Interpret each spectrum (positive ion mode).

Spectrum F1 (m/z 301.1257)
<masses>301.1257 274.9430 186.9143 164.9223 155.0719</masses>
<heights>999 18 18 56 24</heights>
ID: Tentative composition C12H22NaO7+. This scan alone may not settle the call. RT = 0.3 min

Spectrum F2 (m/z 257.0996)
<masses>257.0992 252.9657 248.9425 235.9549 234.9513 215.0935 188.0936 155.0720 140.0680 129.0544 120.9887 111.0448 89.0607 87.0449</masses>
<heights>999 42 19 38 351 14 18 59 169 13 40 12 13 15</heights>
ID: The ion is C10H18NaO6+. Another ion of the same compound would help confirm this. RT = 0.3 min

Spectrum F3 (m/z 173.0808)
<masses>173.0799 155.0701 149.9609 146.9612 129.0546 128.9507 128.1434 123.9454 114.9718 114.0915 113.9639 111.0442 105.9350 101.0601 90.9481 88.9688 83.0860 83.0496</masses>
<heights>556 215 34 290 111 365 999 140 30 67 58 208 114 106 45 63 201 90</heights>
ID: Ion C8H13O4+, likely [M+H]+ of C8H12O4; structure open. Some main peaks are unassigned, so the spectrum may be mixed. RT = 0.3 min

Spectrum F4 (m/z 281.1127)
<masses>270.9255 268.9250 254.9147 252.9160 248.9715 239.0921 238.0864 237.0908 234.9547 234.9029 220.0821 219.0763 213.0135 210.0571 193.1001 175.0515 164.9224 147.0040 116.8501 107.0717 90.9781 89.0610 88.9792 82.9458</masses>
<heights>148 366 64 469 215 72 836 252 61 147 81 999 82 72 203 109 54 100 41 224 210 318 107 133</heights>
<annotation>"" "" "" "" "" "" "" "" "" "" "" "C11H11N2O3+ (C2H6O2 lost)" "" "C13H8NO2+ (H9NO3 lost)" "" "C9H7N2O2+ (C4H10O3 lost)" "" "C3H3N2O5+ (C10H14 lost)" "" "C4H11O3+ (C9H6N2O2 lost)" "" "C4H9O2+ (C9H8N2O3 lost)" "" ""</annotation>
ID: Tentative composition C13H17N2O5+. This scan alone may not settle the call. RT = 0.3 min.
Chance of each structure for C13H18N2O6 [M+H-H2O]+: Cc1ccc(NC(=O)OCCO)cc1NC(=O)OCCO 0.16 | something else 0.84

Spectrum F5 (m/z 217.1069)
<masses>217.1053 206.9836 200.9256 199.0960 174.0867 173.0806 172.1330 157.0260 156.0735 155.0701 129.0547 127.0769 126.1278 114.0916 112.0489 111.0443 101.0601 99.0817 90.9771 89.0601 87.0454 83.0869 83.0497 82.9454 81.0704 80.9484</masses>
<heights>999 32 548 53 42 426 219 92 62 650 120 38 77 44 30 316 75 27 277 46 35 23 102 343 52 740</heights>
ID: Fragments with one fitting formula: 127.0769 C7H11O2+, 89.0601 C4H9O2+, 81.0704 C6H9+. RT = 0.3 min

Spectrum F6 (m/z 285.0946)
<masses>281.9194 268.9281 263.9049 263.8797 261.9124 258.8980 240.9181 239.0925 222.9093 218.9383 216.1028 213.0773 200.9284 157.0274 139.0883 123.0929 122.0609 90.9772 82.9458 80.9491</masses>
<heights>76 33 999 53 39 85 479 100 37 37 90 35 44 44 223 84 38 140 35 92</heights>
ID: Fragments with one fitting formula: 139.0883 C7H11N2O+, 123.0929 C7H11N2+. RT = 0.3 min

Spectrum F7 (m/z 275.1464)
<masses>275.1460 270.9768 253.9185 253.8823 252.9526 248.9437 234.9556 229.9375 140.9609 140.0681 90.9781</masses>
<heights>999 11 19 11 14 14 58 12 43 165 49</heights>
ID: Likely inorganic or metal-containing ion. This scan alone may not settle the call. RT = 0.3 min

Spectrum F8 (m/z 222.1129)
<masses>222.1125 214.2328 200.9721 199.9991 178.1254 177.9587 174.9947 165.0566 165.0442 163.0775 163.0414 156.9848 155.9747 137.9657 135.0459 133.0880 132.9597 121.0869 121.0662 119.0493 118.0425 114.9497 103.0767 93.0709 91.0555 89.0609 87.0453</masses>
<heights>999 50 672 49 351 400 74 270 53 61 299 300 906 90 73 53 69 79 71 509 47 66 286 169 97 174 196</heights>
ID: The ion is C12H16NO3+. This scan alone may not settle the call. RT = 0.3 min

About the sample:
Instrument: Q Exactive
Preparation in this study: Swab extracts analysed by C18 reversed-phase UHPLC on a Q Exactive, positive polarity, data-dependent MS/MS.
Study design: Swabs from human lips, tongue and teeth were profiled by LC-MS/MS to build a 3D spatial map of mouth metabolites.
Sample metadata: method: C18 RP-UHPLC, Q Exactive, positive mode; run type: standard
Data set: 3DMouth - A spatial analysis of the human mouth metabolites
Tags: Human, Swab, Mouth, Teeth
Repository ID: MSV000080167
